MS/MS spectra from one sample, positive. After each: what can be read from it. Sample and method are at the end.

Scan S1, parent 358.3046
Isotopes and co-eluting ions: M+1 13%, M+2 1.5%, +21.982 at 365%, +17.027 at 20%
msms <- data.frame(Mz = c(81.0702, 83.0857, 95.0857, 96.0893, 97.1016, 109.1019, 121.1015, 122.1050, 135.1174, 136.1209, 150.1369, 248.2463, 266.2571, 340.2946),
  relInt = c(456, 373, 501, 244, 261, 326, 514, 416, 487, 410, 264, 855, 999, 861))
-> Ion formula C21H41O4+; adduct and structure open. What was isolated is the M+1 isotope of that ion. Retention time: 165 s. Energy setting: 30.

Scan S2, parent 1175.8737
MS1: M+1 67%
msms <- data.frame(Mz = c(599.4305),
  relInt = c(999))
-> Ion formula C70H120NaO12+; adduct and structure open. This ion alone may not settle the call. Some main peaks are unassigned, so the spectrum may be mixed. Retention time: 245 s. Energy setting: 30.

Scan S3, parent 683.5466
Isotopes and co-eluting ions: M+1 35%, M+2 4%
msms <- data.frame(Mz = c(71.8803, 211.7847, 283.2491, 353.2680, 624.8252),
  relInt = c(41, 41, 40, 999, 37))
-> A weak lead: MG 16:0, C19H38O4, [2M+Na]+. This ion alone may not settle the call. Retention time: 162 s. Energy setting: 30.
Fragment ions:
  353.2680: C19H38NaO4+

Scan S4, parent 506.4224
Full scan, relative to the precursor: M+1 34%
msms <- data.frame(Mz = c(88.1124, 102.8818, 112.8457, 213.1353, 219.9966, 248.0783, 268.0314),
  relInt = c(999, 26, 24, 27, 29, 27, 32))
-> Ion formula probably C31H56NO4+. Retention time: 237 s. Energy setting: 30.
Fragment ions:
  88.1124: C5H14N+

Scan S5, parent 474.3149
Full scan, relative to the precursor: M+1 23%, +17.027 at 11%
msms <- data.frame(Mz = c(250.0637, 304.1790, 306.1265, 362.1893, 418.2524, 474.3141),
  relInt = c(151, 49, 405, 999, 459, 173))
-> Ion formula probably C28H45NO3P+. Likely class: Benzene and substituted derivatives. Retention time: 193 s. Energy setting: 30.
Chance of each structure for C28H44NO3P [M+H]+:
  CC(C)(C)c1ccc(OP(N)(=O)Oc2ccc(C(C)(C)C)cc2C(C)(C)C)c(C(C)(C)C)c1 (in silico), p=18%
  not listed, p=82%
Fragment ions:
  474.3141: C28H45NO3P+ (precursor)
  418.2524: C24H37NO3P+ (C4H8 lost)
  362.1893: C20H29NO3P+ (C8H16 lost)
  306.1265: C16H21NO3P+ (C12H24 lost)
  250.0637: C12H13NO3P+

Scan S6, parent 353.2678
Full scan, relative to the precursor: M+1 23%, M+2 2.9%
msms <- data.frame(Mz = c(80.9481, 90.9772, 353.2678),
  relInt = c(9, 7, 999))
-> Ion formula C19H38NaO4+; adduct and structure open. This ion alone may not settle the call. Retention time: 162 s. Energy setting: 30.

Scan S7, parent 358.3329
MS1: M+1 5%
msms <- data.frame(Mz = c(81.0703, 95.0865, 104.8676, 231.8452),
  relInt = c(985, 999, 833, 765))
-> Ion formula probably C21H44NO3+. Retention time: 169 s. Energy setting: 30.
Fragment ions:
  95.0865: C7H11+
  81.0703: C6H9+

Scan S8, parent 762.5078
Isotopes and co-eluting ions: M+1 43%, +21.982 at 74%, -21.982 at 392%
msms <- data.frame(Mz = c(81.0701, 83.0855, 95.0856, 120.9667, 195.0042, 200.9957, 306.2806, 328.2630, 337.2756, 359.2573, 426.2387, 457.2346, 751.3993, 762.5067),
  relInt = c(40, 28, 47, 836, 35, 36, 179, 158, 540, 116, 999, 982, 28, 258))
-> [M+Na]+ of C41H74NO8P; a weak lead is LNAPE 18:2/N-18:2, CCCCCC=CCC=CCCCCCCCC(=O)NCCOP(=O)(O)OCC(O)COC(=O)CCCCCCCC=CCC=CCCCCC or something close to it. Retention time: 231 s. Energy setting: 30.
Chance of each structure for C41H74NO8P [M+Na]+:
  LNAPE 18:2/N-18:2, CCCCCC=CCC=CCCCCCCCC(=O)NCCOP(=O)(O)OCC(O)COC(=O)CCCCCCCC=CCC=CCCCCC, p=68%
  not listed, p=32%
Fragment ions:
  762.5067: C41H74NNaO8P+ (precursor)
  457.2346: C21H39NaO7P+
  426.2387: C20H38NNaO5P+
  359.2573: C21H36NaO3+
  337.2756: C21H37O3+
  328.2630: C20H35NNaO+
  306.2806: C20H36NO+
  95.0856: C7H11+

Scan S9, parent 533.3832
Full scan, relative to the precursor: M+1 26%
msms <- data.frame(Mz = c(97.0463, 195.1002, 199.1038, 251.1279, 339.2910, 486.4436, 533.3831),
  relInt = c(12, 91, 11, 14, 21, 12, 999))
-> Likely formula C30H54O6 ([M+Na]+, ion C30H54NaO6+). Retention time: 208 s. Energy setting: 30.
Fragment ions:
  533.3831: C30H54NaO6+ (precursor)
  339.2910: C21H39O3+ (C9H15NaO3 lost)
  251.1279: C14H19O4+
  195.1002: C9H16NaO3+

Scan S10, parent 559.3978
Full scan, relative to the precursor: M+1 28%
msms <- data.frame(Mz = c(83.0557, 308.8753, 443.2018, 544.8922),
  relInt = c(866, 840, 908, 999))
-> Ion formula C29H55N2O8+; adduct and structure open. This ion alone may not settle the call. Some main peaks are unassigned, so the spectrum may be mixed. Retention time: 181 s. Energy setting: 30.

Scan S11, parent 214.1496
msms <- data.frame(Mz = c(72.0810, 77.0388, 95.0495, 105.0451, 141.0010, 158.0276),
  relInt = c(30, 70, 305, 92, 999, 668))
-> No annotation. The spectrum may be mixed. Retention time: 255 s. Energy setting: 30.

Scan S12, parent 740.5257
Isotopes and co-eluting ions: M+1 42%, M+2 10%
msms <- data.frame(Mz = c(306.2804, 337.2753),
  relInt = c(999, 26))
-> Likely LNAPE 18:2/N-18:2, CCCCCC=CCC=CCCCCCCCC(=O)NCCOP(=O)(O)OCC(O)COC(=O)CCCCCCCC=CCC=CCCCCC or a close isomer (C41H74NO8P, [M+H]+). Retention time: 234 s. Energy setting: 30.
Chance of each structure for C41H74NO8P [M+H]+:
  LNAPE 18:2/N-18:2, CCCCCC=CCC=CCCCCCCCC(=O)NCCOP(=O)(O)OCC(O)COC(=O)CCCCCCCC=CCC=CCCCCC, p=73%
  not listed, p=27%
Fragment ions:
  306.2804: C20H36NO+

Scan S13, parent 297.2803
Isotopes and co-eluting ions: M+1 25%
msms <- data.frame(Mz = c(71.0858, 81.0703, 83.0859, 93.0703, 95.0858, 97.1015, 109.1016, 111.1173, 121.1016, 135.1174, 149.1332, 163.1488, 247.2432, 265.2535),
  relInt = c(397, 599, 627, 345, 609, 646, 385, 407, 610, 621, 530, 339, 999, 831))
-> Likely formula C19H36O2 ([M+H]+, ion C19H37O2+). Likely class: Fatty Acyls. Retention time: 233 s. Energy setting: 30.
Fragment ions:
  265.2535: C18H33O+ (CH4O lost)
  247.2432: C18H31+ (CH6O2 lost)
  163.1488: C12H19+ (C7H18O2 lost)
  149.1332: C11H17+ (C8H20O2 lost)
  135.1174: C10H15+ (C9H22O2 lost)
  121.1016: C9H13+ (C10H24O2 lost)
  111.1173: C8H15+ (C11H22O2 lost)
  109.1016: C8H13+ (C11H24O2 lost)
  97.1015: C7H13+
  95.0858: C7H11+
  93.0703: C7H9+
  83.0859: C6H11+
  81.0703: C6H9+
  71.0858: C5H11+

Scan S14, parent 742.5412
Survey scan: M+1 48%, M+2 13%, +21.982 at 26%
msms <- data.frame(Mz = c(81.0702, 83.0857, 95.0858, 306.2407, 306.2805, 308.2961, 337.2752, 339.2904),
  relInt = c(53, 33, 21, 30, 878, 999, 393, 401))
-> [M+H]+ of C41H76NO8P; a weak lead is LNAPE 18:1/N-18:2, CCCCCC=CCC=CCCCCCCCC(=O)NCCOP(=O)(O)OCC(O)COC(=O)CCCCCCCC=CCCCCCCCC or something close to it. Likely class: Glycerophospholipids. Retention time: 251 s. Energy setting: 30.
Chance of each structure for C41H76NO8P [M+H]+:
  LNAPE 18:1/N-18:2, CCCCCC=CCC=CCCCCCCCC(=O)NCCOP(=O)(O)OCC(O)COC(=O)CCCCCCCC=CCCCCCCCC, p=53%
  not listed, p=47%
Fragment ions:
  339.2904: C21H39O3+
  337.2752: C21H37O3+
  308.2961: C20H38NO+
  306.2805: C20H36NO+
  81.0702: C6H9+

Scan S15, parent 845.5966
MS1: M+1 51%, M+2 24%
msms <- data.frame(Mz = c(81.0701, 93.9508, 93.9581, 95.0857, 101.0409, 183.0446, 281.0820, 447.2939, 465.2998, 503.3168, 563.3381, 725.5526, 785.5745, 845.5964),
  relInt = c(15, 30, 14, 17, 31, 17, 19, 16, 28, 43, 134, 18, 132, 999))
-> Losses from the precursor: C2H4O2 to 785.5745. Small ions: 95.0857 C7H11+, 81.0701 C6H9+. Retention time: 193 s. Energy setting: 30.

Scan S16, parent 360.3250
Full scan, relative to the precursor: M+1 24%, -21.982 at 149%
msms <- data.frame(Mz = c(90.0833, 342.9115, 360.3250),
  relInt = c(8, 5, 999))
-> Ion formula C22H43NNaO+; adduct and structure open. This ion alone may not settle the call. Retention time: 225 s. Energy setting: 30.

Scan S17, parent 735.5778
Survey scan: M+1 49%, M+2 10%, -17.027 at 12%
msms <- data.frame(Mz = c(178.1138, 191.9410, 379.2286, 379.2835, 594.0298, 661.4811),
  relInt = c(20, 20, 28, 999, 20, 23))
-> Likely the lipid MG 18:1 (C21H40O4, [2M+Na]+). This ion alone may not settle the call. Retention time: 164 s. Energy setting: 30.
Fragment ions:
  379.2835: C21H40NaO4+

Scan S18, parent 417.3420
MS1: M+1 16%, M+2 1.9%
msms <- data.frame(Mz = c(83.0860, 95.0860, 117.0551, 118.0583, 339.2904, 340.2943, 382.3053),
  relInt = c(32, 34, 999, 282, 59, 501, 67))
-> Ion formula probably C23H46NO5+. Retention time: 194 s. Energy setting: 30.

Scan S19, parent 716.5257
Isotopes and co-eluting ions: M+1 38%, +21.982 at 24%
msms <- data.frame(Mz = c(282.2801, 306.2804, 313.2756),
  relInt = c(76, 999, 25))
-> Likely formula C39H74NO8P ([M+H]+, ion C39H75NO8P+). Retention time: 250 s. Energy setting: 30.
Chance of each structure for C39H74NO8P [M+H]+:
  LNAPE 16:0/N-18:2, CCCCCC=CCC=CCCCCCCCC(=O)NCCOP(=O)(O)OCC(O)COC(=O)CCCCCCCCCCCCCCC, p=30%
  CCCCCC=CCC=CCCCCCCCC(=O)NCCOP(=O)(O)OCC(COCCCCCCCCCCCCCC)OC(C)=O, p=11%
  CCCCCC=CCC=CCCCCCCCC(=O)NCCOP(=O)(O)OCC(COCCCCCCCCCCC(C)C)OC(=O)CC, p=6%
  CCCCCC=CCC=CCCCCCCCC(=O)NCCOP(=O)(O)OCC(CO)OC(=O)CCCCCCCCCCCCCCC (in silico), p=3%
  not listed, p=50%
Fragment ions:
  306.2804: C20H36NO+
  282.2801: C18H36NO+

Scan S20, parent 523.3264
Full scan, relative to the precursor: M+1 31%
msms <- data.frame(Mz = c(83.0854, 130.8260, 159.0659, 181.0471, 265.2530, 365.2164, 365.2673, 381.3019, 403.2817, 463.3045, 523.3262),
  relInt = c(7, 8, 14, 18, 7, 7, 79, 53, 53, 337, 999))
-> Likely formula C27H48O8 ([M+Na]+, ion C27H48NaO8+). Retention time: 180 s. Energy setting: 30.
Chance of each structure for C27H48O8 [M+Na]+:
  2,3-diacetyloxypropyl 12-acetyloxyoctadecanoate, CCCCCCC(CCCCCCCCCCC(=O)OCC(COC(C)=O)OC(C)=O)OC(C)=O, p=30%
  1,3-diacetyloxypropan-2-yl 12-acetyloxyoctadecanoate, CCCCCCC(CCCCCCCCCCC(=O)OC(COC(C)=O)COC(C)=O)OC(C)=O, p=13%
  CCCCCCCC(CCCCCCCCCC(=O)OCC(COC(C)=O)OC(C)=O)OC(C)=O, p=10%
  2,3-diacetyloxypropyl 10-acetyloxyoctadecanoate, CCCCCCCCC(CCCCCCCCC(=O)OCC(COC(C)=O)OC(C)=O)OC(C)=O, p=5%
  2,3-diacetyloxypropyl 3-acetyloxyoctadecanoate, CCCCCCCCCCCCCCCC(CC(=O)OCC(COC(C)=O)OC(C)=O)OC(C)=O, p=4%
  not listed, p=38%
Fragment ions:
  523.3262: C27H48NaO8+ (precursor)
  463.3045: C25H44NaO6+ (C2H4O2 lost)
  381.3019: C23H41O4+ (C4H7NaO4 lost)
  365.2673: C20H38NaO4+ (C7H10O4 lost)
  181.0471: C7H10NaO4+
  159.0659: C7H11O4+

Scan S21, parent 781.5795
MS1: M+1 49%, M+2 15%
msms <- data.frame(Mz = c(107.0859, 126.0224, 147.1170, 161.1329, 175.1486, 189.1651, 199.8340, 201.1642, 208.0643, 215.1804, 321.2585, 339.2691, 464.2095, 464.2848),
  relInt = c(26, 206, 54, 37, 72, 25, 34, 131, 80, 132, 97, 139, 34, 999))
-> Likely formula C44H77NO7S ([M+NH4]+, ion C44H81N2O7S+). Retention time: 224 s. Energy setting: 30.
Chance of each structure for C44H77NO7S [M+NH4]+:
  CCCCCCCCC=CCCCCCCCC(=O)OC1CCC2(C)C(CCC3C2CC(O)C2(C)C(C(C)CCC(=O)NCCS(=O)(=O)O)CCC32)C1, p=45%
  CCCCCCCCC=CCCCCCCCC(=O)OC1CCC2(C)C(C1)CC(O)C1C2CCC2(C)C(C(C)CCC(=O)NCCS(=O)(=O)O)CCC12 (in silico), p=6%
  not listed, p=49%
Fragment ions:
  464.2848: C26H42NO4S+
  339.2691: C24H35O+
  215.1804: C16H23+
  208.0643: C7H14NO4S+
  201.1642: C15H21+
  175.1486: C13H19+
  147.1170: C11H15+
  126.0224: C2H8NO3S+

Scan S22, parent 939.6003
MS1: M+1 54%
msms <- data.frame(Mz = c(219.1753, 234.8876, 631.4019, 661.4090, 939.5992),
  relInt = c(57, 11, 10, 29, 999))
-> [M+Na]+ of C56H84O10, probably CC(C)(C)c1cc(CCC(=O)OCC(CO)(COC(=O)CCc2cc(C(C)(C)C)c(O)c(C(C)(C)C)c2)COC(=O)CCc2cc(C(C)(C)C)c(O)c(C(C)(C)C)c2)cc(C(C)(C)C)c1O. Retention time: 241 s. Energy setting: 30.
Chance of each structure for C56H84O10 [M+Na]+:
  CC(C)(C)c1cc(CCC(=O)OCC(CO)(COC(=O)CCc2cc(C(C)(C)C)c(O)c(C(C)(C)C)c2)COC(=O)CCc2cc(C(C)(C)C)c(O)c(C(C)(C)C)c2)cc(C(C)(C)C)c1O, p=72%
  not listed, p=28%
Fragment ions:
  939.5992: C56H84NaO10+ (precursor)
  661.4090: C39H58NaO7+
  631.4019: C40H55O6+
  219.1753: C15H23O+ (piece *Cc1cc(C(C)(C)C)c(O)c(C(C)(C)C)c1)

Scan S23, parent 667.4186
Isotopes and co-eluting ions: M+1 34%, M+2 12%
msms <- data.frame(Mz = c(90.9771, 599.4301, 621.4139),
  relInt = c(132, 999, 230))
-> Ranked ion formulas (unconfirmed): C35H59N2O10+ (score 0.68, explains 65%). Losses from the precursor: CH2O2 to 621.4139. Retention time: 245 s. Energy setting: 30.

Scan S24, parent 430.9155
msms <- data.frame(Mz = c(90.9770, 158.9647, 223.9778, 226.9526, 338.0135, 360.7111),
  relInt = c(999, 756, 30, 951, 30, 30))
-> Likely salt cluster ion: C6H6O12Na7+. Retention time: 240 s. Energy setting: 30.

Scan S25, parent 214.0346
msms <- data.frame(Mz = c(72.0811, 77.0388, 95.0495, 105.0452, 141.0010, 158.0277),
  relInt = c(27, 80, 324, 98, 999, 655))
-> Unassigned. The spectrum may be mixed. Retention time: 250 s. Energy setting: 30.

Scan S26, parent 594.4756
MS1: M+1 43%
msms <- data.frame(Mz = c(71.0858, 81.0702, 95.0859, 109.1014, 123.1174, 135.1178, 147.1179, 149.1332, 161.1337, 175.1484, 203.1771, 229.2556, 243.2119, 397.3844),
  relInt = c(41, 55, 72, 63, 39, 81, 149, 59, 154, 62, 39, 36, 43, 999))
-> Likely Daucosterol, CCC(CCC(C)C1CCC2C3CC=C4CC(OC5OC(CO)C(O)C(O)C5O)CCC4(C)C3CCC12C)C(C)C or a close isomer (C35H60O6, [M+NH4]+). Likely class: Steroids and steroid derivatives. Retention time: 245 s. Energy setting: 30.
Chance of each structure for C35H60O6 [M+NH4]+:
  Daucosterol, CCC(CCC(C)C1CCC2C3CC=C4CC(OC5OC(CO)C(O)C(O)C5O)CCC4(C)C3CCC12C)C(C)C, p=44%
  CCC(CCC(C)C1CCC2C3CC=C4CC(OC5C(O)C(O)OC(CO)C5O)CCC4(C)C3CCC12C)C(C)C, p=5%
  CCC(CCC(C)C1CCC2(C)C3CC=C4CC(OC5OC(CO)C(O)C(O)C5O)CCC4C3CCC12C)C(C)C, p=4%
  not listed, p=47%
Fragment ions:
  397.3844: C29H49+ (C6H15NO6 lost)
  243.2119: C18H27+
  175.1484: C13H19+
  161.1337: C12H17+
  149.1332: C11H17+
  147.1179: C11H15+
  135.1178: C10H15+
  109.1014: C8H13+
  95.0859: C7H11+
  81.0702: C6H9+
  71.0858: C5H11+

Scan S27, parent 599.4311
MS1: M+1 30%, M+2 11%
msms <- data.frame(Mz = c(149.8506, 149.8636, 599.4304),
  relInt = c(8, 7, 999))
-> Ion formula C35H60NaO6+; adduct and structure open. This ion alone may not settle the call. Retention time: 243 s. Energy setting: 30.

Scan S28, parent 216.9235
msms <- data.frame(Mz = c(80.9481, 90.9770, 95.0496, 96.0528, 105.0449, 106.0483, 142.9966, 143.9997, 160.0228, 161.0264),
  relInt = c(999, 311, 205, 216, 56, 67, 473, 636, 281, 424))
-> Likely salt cluster ion: C2O2ClF3Na3+. The spectrum may be mixed. Retention time: 220 s. Energy setting: 30.

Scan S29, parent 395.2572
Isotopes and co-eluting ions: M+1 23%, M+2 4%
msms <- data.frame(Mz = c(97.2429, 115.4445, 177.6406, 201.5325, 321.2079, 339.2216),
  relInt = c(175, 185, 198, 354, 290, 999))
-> Ion formula C21H40KO4+; adduct and structure open. This ion alone may not settle the call. Some main peaks are unassigned, so the spectrum may be mixed. Retention time: 172 s. Energy setting: 30.

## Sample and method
Acquired on: Thermo Q Exactive Plus Orbitrap
Run details: run type: pooled QC; method: CSH, positive mode; material: Jejunum
Study: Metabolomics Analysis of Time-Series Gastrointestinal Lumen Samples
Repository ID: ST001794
